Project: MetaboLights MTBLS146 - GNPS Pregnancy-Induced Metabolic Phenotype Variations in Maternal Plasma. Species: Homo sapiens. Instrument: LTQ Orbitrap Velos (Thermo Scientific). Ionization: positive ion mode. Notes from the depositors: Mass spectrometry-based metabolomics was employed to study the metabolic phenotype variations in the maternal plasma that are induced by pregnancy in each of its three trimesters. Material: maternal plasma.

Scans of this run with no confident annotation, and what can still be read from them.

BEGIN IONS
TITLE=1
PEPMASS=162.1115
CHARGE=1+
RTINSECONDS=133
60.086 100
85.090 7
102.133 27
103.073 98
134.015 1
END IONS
Tentative composition C7H16NO3+. This scan alone may not settle the call. Much of the strong signal is not assigned to this ion.

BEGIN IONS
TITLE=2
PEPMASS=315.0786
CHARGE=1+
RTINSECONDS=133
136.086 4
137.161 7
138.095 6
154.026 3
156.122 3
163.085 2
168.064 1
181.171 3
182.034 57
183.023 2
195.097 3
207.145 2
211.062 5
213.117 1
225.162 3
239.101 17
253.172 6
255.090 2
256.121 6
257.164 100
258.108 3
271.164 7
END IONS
Tentative composition C10H16N2NaO8+. This scan alone may not settle the call. Much of the strong signal is not assigned to this ion.

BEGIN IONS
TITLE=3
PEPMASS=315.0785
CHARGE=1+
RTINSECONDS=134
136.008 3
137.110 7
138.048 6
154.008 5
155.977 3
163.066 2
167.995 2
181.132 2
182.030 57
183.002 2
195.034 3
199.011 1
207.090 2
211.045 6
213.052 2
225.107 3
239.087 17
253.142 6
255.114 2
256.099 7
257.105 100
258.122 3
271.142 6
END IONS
Tentative composition C10H16N2NaO8+. This scan alone may not settle the call. Much of the strong signal is not assigned to this ion.
